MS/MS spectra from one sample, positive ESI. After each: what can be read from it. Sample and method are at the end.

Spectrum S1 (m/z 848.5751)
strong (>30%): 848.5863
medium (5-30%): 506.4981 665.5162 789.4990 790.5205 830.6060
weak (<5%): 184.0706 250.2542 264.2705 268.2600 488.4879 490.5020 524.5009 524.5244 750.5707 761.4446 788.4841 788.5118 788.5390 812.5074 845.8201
Best ion formula, uncertain: C46H84NNaO9P+. This scan alone may not settle the call. tR 5.5 min.

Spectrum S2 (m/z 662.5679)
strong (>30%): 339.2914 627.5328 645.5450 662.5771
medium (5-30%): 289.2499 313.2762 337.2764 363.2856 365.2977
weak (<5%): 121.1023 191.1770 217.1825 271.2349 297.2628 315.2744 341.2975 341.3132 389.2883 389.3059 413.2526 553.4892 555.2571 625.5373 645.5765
Best ion formula, uncertain: C41H76NO5+. This scan alone may not settle the call. tR 7.9 min.

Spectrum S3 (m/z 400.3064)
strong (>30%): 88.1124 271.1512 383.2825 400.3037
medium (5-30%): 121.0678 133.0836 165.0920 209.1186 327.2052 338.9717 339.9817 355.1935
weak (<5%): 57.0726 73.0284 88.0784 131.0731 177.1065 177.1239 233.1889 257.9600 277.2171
Small ions: 165.0920 C10H13O2+, 88.1124 C5H14N+. tR 4.3 min.

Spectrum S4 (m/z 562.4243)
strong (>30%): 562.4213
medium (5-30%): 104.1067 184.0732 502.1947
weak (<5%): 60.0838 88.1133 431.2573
Best ion formula, uncertain: C30H61NO6P+. tR 3.2 min.

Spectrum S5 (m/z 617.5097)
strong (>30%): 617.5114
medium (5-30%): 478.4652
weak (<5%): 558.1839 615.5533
Best ion formula, uncertain: C37H70NaO5+. This ion alone may not settle the call. tR 8.1 min.

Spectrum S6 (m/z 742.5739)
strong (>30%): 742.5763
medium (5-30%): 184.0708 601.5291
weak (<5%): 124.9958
Best ion formula, uncertain: C42H81NO7P+. tR 7.7 min.

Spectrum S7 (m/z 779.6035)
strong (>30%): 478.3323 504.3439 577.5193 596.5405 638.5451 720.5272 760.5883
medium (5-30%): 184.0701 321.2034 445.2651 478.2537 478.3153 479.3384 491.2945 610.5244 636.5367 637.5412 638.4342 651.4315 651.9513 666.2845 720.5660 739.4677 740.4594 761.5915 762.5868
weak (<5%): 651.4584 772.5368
Likely the lipid SM 38:2;O2 (C43H85N2O6P, [M+Na]+). This ion alone may not settle the call. Confidence 0.88. tR 6.7 min.
Annotated peaks: 720.5660 C41H80NNaO5P+ (loss of C2H5NO); 478.3323 C24H49NO6P+

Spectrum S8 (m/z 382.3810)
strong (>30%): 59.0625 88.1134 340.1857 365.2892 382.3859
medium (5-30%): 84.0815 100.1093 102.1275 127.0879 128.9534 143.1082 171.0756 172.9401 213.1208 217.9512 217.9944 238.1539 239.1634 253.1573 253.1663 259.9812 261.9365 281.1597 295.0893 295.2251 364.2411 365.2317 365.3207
Small ions: 102.1275 C6H16N+, 84.0815 C5H10N+. tR 4.4 min.

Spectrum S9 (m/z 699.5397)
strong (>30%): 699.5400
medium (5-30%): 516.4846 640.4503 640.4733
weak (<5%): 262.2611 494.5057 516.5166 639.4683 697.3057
Best ion formula, uncertain: C37H77N2NaO6P+. tR 5.4 min.

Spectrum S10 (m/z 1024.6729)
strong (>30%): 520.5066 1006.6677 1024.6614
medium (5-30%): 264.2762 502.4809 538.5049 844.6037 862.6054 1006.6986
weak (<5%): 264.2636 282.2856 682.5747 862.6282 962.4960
Best ion formula, uncertain: C52H98NO18+. tR 5.7 min.

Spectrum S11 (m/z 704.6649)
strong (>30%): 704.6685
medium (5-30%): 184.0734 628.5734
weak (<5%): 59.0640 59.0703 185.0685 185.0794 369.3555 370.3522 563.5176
Tentative formulas, best first: C47H87NNaO+, score 0.14. tR 8.1 min.

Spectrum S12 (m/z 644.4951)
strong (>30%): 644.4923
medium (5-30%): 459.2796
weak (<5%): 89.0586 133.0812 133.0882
Best ion formula, uncertain: C32H70NO11+. Confidence 0.64. tR 3.1 min.
Ranked candidates for C32H66O11 [M+NH4]+: CCCCCCCCCCCCOCCOCCOCCOCCOCCOCCOCCOCCOCCOCCO: 0.43; something else: 0.57
Annotated peaks: 644.4923 precursor; 459.2796 C20H43O11+ (loss of C12H27N)

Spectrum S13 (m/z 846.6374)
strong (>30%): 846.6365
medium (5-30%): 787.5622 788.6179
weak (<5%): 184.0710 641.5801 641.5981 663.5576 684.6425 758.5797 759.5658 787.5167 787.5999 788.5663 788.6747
Ion C48H90NNaO7P+, likely [M+Na]+ of C48H90NO7P; structure open. tR 8.0 min.

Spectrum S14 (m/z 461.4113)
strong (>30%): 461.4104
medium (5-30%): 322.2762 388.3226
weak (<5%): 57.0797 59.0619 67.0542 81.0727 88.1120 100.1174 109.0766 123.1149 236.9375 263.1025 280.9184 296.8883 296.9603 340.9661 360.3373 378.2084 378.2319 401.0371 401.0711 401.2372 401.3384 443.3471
Small ions: 88.1120 C5H14N+, 67.0542 C5H7+. Tentative formulas, best first: C29H53N2O2+, score 0.11. tR 3.6 min.

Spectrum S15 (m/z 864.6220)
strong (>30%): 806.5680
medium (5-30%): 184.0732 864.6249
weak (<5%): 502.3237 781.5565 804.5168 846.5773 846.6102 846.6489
Tentatively the lipid Hex2Cer 34:1;O2 (C46H87NO13, [M+H]+). What was isolated is the M+2 isotope of that ion. Confidence 0.55. tR 5.9 min.

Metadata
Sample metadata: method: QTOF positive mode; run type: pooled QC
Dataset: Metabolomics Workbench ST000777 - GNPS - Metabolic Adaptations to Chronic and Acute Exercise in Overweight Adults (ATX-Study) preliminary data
